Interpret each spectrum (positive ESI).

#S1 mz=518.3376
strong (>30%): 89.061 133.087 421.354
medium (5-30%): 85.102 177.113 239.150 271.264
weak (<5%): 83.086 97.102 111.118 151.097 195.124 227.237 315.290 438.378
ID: Likely CCCCCCCCCCCCCOCCOCCOCCOCCOCCOS(=O)(=O)O or a close isomer (C23H48O9S, [M+NH4]+). Likely class: Organic sulfuric acids and derivatives. Estimated probability 0.70. Elutes at 9.7 min.
Chance of each structure for C23H48O9S [M+NH4]+: CCCCCCCCCCCCCOCCOCCOCCOCCOCCOS(=O)(=O)O 70% | not listed 30%

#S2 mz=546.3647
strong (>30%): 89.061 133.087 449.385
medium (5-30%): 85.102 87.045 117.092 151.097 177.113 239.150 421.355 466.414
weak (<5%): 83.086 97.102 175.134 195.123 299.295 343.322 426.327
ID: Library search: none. No confident formula. By mass alone: 133.087 C6H13O3+, 117.092 C6H13O2+, 89.061 C4H9O2+, 87.045 C4H7O2+, 85.102 C6H13+. Possible markers: 133.087 (polyethylene glycol unit), 89.061 (polyethylene glycol unit). Elutes at 9.7 min.

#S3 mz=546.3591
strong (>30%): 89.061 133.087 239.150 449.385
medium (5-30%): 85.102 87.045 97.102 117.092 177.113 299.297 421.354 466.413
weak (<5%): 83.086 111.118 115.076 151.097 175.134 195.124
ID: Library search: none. Formula candidates: C28H53NO7P+ (score 0.26, explains 93%). By mass alone: 133.087 C6H13O3+, 117.092 C6H13O2+, 97.102 C7H13+, 89.061 C4H9O2+, 87.045 C4H7O2+, 85.102 C6H13+. Possible markers: 133.087 (polyethylene glycol unit), 89.061 (polyethylene glycol unit). Elutes at 9.8 min.

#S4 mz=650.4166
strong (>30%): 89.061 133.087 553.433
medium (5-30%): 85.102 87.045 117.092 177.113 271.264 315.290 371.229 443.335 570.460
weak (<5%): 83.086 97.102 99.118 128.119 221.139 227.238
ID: [M+NH4]+ of C29H60O12S; a weak lead is CCCCCCCCCCCCCOCCOCCOCCOCCOCCOCCOCCOCCOS(=O)(=O)O or something close to it. Likely class: Organic sulfuric acids and derivatives. Estimated probability 0.51. Elutes at 9.8 min.
Chance of each structure for C29H60O12S [M+NH4]+: CCCCCCCCCCCCCOCCOCCOCCOCCOCCOCCOCCOCCOS(=O)(=O)O 40% | not listed 60%

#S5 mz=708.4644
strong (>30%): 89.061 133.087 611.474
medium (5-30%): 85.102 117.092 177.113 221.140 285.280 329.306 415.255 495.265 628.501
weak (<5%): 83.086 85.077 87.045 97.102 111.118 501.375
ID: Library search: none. No confident formula. By mass alone: 133.087 C6H13O3+, 117.092 C6H13O2+, 89.061 C4H9O2+, 85.102 C6H13+. Possible markers: 133.087 (polyethylene glycol unit), 89.061 (polyethylene glycol unit). Elutes at 9.8 min.

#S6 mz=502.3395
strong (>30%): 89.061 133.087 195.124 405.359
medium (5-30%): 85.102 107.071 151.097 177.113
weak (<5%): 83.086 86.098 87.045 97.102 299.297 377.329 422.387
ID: Main product ions: 405.359 C23H49O5+, 195.124 C8H19O5+, 133.087 C6H13O3+, 89.061 C4H9O2+. [M+NH4]+ of C23H48O8S; a weak lead is CCCCCCCCCCCCCCCOCCOCCOCCOCCOS(=O)(=O)O or something close to it. Likely class: Organic sulfuric acids and derivatives. Estimated probability 0.64. Elutes at 9.7 min.
Chance of each structure for C23H48O8S [M+NH4]+: CCCCCCCCCCCCCCCOCCOCCOCCOCCOS(=O)(=O)O 64% | not listed 36%

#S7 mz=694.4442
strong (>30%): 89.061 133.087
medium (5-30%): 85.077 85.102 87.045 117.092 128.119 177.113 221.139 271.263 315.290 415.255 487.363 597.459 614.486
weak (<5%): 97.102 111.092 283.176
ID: Fragment formulas: 133.087 C6H13O3+, 89.061 C4H9O2+. [M+NH4]+ of C31H64O13S; a weak lead is CCCCCCCCCCCCCOCCOCCOCCOCCOCCOCCOCCOCCOCCOS(=O)(=O)O or something close to it. Estimated probability 0.50. Elutes at 9.8 min.
Chance of each structure for C31H64O13S [M+NH4]+: CCCCCCCCCCCCCOCCOCCOCCOCCOCCOCCOCCOCCOCCOS(=O)(=O)O 35% | not listed 65%

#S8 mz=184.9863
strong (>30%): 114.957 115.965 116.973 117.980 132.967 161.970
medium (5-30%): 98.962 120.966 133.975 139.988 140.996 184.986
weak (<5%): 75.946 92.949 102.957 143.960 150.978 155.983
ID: Likely inorganic or metal-containing ion. Estimated probability 0.80. Elutes at 9.7 min.

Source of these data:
Organisms in the study include: Epicoccum, Bacillus
Instrument: Q Exactive
Preparation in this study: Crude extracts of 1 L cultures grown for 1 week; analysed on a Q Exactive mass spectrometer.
Sample: material: crude extract of culture; time: 1 week; setting: light
Project: Florida Citrus Strains crude extracts - 02212020
Keywords: citrus
